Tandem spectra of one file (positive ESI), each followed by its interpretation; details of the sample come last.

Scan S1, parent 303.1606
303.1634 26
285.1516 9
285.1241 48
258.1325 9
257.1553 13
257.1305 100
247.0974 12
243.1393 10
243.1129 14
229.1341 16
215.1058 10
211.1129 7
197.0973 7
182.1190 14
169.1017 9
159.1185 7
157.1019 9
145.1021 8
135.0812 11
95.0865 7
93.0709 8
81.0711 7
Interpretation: Precursor loses CH2O2 to 257.1553, C4H8 to 247.0974. Fragments: 257.1553 C17H21O2+, 247.0974 C14H15O4+. Ion formula probably C18H23O4+. Eluted at 5.9 min.

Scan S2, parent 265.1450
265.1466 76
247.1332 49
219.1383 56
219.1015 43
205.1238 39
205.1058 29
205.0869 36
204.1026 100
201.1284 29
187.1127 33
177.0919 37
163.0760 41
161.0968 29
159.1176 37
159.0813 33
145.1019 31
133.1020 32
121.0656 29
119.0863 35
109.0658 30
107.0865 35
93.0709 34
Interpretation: Precursor loses C2H4O2 to 205.1238, CH2O2 + H2O to 201.1284, C6H10O4 to 119.0863. Main product ions: 247.1332 C15H19O3+, 219.1383 C14H19O2+, 205.1238 C13H17O2+, 177.0919 C11H13O2+, 163.0760 C10H11O2+, 159.1176 C12H15+. C15H21O4+; most likely C15H20O4 as [M+H]+. No structure assigned. Estimated probability 0.95. Eluted at 5.9 min.

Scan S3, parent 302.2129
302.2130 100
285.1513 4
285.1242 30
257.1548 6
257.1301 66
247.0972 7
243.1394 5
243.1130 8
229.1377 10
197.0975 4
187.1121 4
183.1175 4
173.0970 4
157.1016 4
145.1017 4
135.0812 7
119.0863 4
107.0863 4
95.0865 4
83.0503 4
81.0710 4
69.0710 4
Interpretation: Ion formula probably C19H28NO2+. Some main peaks are unassigned, so the spectrum may be mixed. Eluted at 5.9 min.

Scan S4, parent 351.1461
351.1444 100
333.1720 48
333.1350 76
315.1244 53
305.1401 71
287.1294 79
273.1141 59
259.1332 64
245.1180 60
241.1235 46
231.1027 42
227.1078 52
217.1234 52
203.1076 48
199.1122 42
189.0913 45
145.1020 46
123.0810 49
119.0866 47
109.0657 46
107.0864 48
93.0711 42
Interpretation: Precursor loses H2O to 333.1350, 2 H2O to 315.1244, CH2O2 to 305.1401, CH2O2 + H2O to 287.1294. Fragments: 333.1350 C18H21O6+, 305.1401 C17H21O5+, 287.1294 C17H19O4+, 245.1180 C15H17O3+. C18H23O7+; most likely C18H22O7 as [M+H]+. No structure assigned. Estimated probability 0.86. Eluted at 5.9 min.

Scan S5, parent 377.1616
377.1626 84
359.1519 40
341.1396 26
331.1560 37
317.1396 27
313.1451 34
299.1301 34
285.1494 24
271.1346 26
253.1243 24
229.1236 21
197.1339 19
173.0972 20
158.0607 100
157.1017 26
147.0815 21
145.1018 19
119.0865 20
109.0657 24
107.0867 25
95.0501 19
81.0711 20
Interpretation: Precursor loses H2O to 359.1519, CH2O2 to 331.1560, C2H4O2 to 317.1396, CH2O2 + H2O to 313.1451. Assigned ions: 359.1519 C20H23O6+, 331.1560 C19H23O5+, 313.1451 C19H21O4+. C20H25O7+; most likely C20H24O7 as [M+H]+. No structure assigned. Estimated probability 0.87. Eluted at 6.0 min.

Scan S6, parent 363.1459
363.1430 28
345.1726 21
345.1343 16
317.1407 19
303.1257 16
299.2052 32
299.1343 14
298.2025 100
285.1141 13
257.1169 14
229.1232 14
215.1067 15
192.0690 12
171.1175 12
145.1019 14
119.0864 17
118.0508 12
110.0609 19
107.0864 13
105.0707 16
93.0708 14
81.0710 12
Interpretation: Precursor loses CH2O2 to 317.1407, C2H4O2 to 303.1257. Assigned ions: 317.1407 C18H21O5+, 119.0864 C9H11+, 105.0707 C8H9+. C19H23O7+; most likely C19H22O7 as [M+H]+. No structure assigned. Estimated probability 0.93. Eluted at 6.1 min.

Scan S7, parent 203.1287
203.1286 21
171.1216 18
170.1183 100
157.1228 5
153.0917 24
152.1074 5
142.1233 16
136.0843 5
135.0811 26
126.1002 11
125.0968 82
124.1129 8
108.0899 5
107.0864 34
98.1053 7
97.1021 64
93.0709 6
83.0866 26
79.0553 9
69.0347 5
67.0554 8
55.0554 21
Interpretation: Peaks explained: 125.0968 C8H13O+, 107.0864 C8H11+, 97.1021 C7H13+, 83.0866 C6H11+. The ion is C10H19O4+. Estimated probability 1.00. Eluted at 6.1 min.

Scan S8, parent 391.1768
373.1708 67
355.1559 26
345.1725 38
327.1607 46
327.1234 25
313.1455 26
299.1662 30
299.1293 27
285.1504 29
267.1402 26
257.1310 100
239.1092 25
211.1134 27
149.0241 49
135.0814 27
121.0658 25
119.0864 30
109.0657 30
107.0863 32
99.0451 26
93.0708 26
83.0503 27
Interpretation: Precursor loses 2 H2O to 355.1559, CH2O2 to 345.1725, CH2O2 + H2O to 327.1607, C6H12O6 to 211.1134. Small ions: 119.0864 C9H11+, 109.0657 C7H9O+, 107.0863 C8H11+, 93.0708 C7H9+, 83.0503 C5H7O+. Formula: undetermined. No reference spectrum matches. Eluted at 6.1 min.

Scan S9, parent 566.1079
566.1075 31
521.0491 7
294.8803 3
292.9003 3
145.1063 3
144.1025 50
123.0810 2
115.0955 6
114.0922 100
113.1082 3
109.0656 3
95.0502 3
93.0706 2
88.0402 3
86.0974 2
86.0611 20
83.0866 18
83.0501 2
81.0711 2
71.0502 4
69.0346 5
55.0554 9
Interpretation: Small ions: 114.0922 C6H12NO+, 86.0611 C4H8NO+, 83.0866 C6H11+. Tentative formulas, best first: C29H21NNaO10+, score 0.13. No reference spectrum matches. Eluted at 6.1 min.

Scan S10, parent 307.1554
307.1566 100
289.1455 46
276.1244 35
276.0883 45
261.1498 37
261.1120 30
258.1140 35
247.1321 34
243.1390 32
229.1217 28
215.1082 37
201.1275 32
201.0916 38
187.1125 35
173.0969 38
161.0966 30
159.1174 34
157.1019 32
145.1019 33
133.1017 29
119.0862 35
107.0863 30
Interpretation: Precursor loses H2O to 289.1455, CH2O2 to 261.1498, CH2O2 + H2O to 243.1390, C6H10O5 to 145.1019. Assigned ions: 289.1455 C17H21O4+, 201.0916 C13H13O2+, 173.0969 C12H13O+. C17H23O5+; most likely C17H22O5 as [M+H]+. No structure assigned. Estimated probability 0.78. Eluted at 6.1 min.

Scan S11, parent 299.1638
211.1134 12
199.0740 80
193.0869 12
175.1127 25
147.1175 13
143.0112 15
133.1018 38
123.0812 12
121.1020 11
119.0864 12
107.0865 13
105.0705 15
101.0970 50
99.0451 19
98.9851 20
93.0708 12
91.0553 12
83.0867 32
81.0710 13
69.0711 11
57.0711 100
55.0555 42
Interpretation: Main product ions: 199.0740 C6H16O5P+, 57.0711 C4H9+. Likely Bis(2-butoxyethyl) hydrogen phosphate, CCCCOCCOP(=O)(O)OCCOCCCC or a close isomer (C12H27O6P, [M+H]+). Class: Organic phosphoric acids and derivatives. Estimated probability 0.83. Eluted at 6.2 min.
Structure candidates for C12H27O6P [M+H]+, most likely first: Bis(2-butoxyethyl) hydrogen phosphate, CCCCOCCOP(=O)(O)OCCOCCCC 0.21; not listed 0.79

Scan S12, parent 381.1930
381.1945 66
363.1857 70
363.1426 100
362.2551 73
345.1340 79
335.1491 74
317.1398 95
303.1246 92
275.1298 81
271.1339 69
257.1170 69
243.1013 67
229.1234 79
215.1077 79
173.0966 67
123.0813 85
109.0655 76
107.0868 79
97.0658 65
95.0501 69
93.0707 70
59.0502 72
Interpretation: C20H29O7+; most likely C20H28O7 as [M+H]+. No structure assigned. Estimated probability 0.91. Eluted at 6.3 min.

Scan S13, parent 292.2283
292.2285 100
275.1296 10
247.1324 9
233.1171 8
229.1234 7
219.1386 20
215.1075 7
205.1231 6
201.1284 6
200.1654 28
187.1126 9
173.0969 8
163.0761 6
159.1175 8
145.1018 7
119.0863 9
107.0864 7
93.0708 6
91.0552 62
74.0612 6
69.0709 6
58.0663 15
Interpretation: Main product ions: 200.1654 C11H22NO2+, 91.0552 C7H7+. C18H30NO2+; most likely C18H30NO2 as [M]+. No structure assigned. Estimated probability 0.84. Eluted at 6.3 min.
Structure candidates for C18H30NO2 [M]+, most likely first: C[N+](C)(CCCCCCCCC(=O)O)Cc1ccccc1 (in silico) 0.17; not listed 0.83

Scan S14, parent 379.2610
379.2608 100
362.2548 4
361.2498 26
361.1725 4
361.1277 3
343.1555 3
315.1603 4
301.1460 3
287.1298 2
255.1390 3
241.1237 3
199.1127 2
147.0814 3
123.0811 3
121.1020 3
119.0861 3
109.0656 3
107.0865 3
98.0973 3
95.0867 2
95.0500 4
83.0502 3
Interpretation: Precursor loses H2O to 361.2498. Main product ions: 361.2498 C21H33N2O3+, 107.0865 C8H11+, 98.0973 C6H12N+, 95.0500 C6H7O+. Ion formula probably C21H35N2O4+. Estimated probability 0.72. Eluted at 6.3 min.

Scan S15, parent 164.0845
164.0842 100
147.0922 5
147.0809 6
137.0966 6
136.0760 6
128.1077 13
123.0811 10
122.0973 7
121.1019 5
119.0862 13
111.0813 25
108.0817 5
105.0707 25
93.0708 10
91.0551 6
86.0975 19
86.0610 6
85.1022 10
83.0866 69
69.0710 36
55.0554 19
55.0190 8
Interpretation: Precursor loses HCl to 128.1077. Small ions: 111.0813 C7H11O+, 105.0707 C8H9+, 86.0975 C5H12N+, 83.0866 C6H11+, 69.0710 C5H9+. Often a marker: 86.0975 (leucine or isoleucine immonium); isomers are possible. Formula: undetermined. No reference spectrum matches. Eluted at 6.3 min.

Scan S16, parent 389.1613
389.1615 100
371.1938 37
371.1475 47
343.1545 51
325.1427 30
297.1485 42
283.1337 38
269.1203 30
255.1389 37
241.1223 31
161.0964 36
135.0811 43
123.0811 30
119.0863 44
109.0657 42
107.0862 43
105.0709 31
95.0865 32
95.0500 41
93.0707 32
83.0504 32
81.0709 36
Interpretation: Main product ions: 343.1545 C20H23O5+, 119.0863 C9H11+, 107.0862 C8H11+. C21H25O7+; most likely C21H24O7 as [M+H]+. No structure assigned. Estimated probability 0.70. Eluted at 6.3 min.

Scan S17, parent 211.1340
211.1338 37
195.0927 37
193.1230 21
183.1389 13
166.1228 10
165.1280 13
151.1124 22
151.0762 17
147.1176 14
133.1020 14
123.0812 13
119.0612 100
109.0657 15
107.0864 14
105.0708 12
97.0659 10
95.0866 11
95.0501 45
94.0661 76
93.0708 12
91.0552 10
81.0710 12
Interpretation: Precursor loses H2O to 193.1230, CO to 183.1389, C2H4O2 to 151.1124, CH2O2 + H2O to 147.1176. Fragment formulas: 193.1230 C12H17O2+, 151.1124 C10H15O+, 151.0762 C9H11O2+, 95.0501 C6H7O+. C12H19O3+; most likely C12H18O3 as [M+H]+. No structure assigned. Estimated probability 0.78. Eluted at 6.4 min.

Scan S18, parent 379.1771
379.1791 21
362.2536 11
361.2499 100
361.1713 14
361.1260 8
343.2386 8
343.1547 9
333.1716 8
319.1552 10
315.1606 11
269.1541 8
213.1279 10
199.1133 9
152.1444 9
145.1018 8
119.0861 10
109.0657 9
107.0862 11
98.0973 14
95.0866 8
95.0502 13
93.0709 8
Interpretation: Precursor loses C2H4O2 to 319.1552, CH2O2 + H2O to 315.1606. Peaks explained: 315.1606 C19H23O4+, 107.0862 C8H11+, 95.0502 C6H7O+. C20H27O7+; most likely C20H26O7 as [M+H]+. No structure assigned. Eluted at 6.4 min.

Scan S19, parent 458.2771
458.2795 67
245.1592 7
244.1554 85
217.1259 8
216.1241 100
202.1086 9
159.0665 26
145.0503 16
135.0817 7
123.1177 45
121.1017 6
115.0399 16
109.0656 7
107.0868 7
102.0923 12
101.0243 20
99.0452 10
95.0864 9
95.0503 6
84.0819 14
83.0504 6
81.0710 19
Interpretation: Peaks explained: 244.1554 C12H22NO4+, 216.1241 C10H18NO4+, 123.1177 C9H15+. Tentatively CCCOC(=O)CCC(=O)OC1CC(C)(C)N(CCOC(=O)CCC(=O)OC)C(C)(C)C1 (C23H39NO8, [M+H]+). Class: Carboxylic acids and derivatives. Estimated probability 0.61. Eluted at 6.4 min.
Structure candidates for C23H39NO8 [M+H]+, most likely first: CCCOC(=O)CCC(=O)OC1CC(C)(C)N(CCOC(=O)CCC(=O)OC)C(C)(C)C1 0.61; not listed 0.39

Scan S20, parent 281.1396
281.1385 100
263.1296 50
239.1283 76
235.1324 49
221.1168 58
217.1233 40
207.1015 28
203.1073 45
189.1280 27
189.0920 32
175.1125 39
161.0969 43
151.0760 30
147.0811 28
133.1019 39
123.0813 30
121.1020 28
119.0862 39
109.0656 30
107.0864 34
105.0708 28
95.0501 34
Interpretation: Precursor loses H2O to 263.1296, C2H2O to 239.1283, CH2O2 + H2O to 217.1233, C6H10O5 to 119.0862. Fragments: 263.1296 C15H19O4+, 239.1283 C13H19O4+, 203.1073 C13H15O2+. C15H21O5+; most likely C15H20O5 as [M+H]+. No structure assigned. Estimated probability 0.83. Eluted at 6.5 min.

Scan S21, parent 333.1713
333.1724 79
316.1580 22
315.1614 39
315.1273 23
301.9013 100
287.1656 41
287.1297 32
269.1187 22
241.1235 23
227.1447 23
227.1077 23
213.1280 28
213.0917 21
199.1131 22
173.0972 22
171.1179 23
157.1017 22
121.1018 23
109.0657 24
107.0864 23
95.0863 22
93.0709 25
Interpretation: Precursor loses H2O to 315.1614, CH2O2 to 287.1656, C2H6O to 287.1297, C6H10O5 to 171.1179. Assigned ions: 315.1614 C19H23O4+, 287.1656 C18H23O3+. C19H25O5+; most likely C19H24O5 as [M+H]+. No structure assigned. Estimated probability 0.83. Eluted at 6.5 min.

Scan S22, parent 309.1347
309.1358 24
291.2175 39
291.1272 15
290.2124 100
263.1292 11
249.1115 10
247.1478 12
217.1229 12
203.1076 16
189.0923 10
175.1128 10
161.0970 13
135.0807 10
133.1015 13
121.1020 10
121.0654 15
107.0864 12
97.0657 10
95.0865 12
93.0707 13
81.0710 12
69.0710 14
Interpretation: Precursor loses CH2O2 to 263.1292. Fragment formulas: 203.1076 C13H15O2+, 121.0654 C8H9O+. C16H21O6+; most likely C16H20O6 as [M+H]+. No structure assigned. Eluted at 6.5 min.

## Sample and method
Source given for the study: environmental samples
Preparation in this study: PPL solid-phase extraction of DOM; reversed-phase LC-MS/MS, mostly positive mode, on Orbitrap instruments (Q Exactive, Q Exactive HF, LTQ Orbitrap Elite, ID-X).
Sample metadata: method: laboratory 12; extract: PPL solid-phase extraction; material: algae extract 45% in marine DOM
Data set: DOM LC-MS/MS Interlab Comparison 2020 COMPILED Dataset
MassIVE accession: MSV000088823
